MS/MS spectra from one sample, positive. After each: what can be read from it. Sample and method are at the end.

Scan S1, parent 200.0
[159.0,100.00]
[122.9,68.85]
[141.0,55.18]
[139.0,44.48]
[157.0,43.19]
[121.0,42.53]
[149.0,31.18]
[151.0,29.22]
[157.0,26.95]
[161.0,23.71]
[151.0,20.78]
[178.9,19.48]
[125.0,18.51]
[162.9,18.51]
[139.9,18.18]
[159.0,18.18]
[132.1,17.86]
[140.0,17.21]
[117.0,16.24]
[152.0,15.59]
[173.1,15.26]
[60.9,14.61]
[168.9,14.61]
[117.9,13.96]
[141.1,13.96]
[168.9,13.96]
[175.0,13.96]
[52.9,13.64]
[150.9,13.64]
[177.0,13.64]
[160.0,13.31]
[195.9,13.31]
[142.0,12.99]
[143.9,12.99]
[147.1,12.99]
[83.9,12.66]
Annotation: Reads as inorganic or metal-containing ion. (p = 0.65). It comes off at 54.1 min.

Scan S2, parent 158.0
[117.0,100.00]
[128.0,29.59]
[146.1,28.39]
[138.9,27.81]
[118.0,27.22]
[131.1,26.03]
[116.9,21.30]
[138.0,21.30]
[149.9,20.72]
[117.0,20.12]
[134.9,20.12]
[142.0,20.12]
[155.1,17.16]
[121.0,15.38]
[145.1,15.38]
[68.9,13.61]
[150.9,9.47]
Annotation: Reads as inorganic or metal-containing ion. (p = 0.65). It comes off at 54.1 min.

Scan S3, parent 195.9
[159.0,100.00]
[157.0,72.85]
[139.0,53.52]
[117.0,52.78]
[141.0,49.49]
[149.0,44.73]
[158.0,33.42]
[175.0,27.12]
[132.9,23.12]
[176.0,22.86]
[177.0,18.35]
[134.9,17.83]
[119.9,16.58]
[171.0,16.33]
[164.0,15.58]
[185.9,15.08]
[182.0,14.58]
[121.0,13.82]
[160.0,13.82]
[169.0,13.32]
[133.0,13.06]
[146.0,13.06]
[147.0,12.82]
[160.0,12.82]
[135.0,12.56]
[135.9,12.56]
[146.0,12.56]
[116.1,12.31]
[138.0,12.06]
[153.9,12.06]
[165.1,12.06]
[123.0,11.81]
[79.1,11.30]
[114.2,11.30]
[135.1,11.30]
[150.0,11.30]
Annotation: Reads as inorganic or metal-containing ion. (p = 0.65). It comes off at 54.2 min.

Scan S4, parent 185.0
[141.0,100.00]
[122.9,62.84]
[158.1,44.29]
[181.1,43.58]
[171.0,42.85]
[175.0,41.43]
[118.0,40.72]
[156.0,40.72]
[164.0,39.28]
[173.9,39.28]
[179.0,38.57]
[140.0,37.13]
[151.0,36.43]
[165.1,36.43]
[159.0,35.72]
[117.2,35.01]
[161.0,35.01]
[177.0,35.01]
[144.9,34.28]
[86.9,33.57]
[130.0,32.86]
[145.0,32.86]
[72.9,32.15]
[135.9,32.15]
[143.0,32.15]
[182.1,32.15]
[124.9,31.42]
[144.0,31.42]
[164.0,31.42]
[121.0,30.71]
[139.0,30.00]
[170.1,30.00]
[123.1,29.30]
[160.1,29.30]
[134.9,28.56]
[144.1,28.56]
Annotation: Reads as inorganic or metal-containing ion. (p = 0.65). It comes off at 54.3 min.

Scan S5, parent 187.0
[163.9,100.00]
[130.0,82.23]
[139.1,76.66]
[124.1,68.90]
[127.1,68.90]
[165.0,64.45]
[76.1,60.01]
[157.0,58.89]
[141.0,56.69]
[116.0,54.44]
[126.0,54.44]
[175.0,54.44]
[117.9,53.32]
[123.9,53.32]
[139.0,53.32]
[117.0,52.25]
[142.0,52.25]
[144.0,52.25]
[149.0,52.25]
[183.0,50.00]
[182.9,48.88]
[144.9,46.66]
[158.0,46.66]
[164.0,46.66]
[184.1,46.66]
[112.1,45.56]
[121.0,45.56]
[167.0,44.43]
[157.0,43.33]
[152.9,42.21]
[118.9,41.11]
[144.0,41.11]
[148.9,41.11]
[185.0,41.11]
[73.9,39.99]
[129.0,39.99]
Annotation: Reads as inorganic or metal-containing ion. (p = 0.65). It comes off at 54.5 min.

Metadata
Organism: Homo sapiens
Acquired on: maXis
Study design: Sputum samples from cystic fibrosis patients were collected at a clinic and extracted with organic solvents. The study profiles metabolites in sputum by HPLC-MS, with extracted versus stored sample sets apparently compared.
Preparation in this study: Sputum collected in liquid nitrogen dewar; extracted with ethyl acetate and methanol; 1 hour HPLC run on maXis QTOF.
Clinical group: cystic fibrosis
Method: maXis, HPLC 1 hour
Material: sputum
Dataset: HPLC CF Sputa Ex v St May 2014 maxis
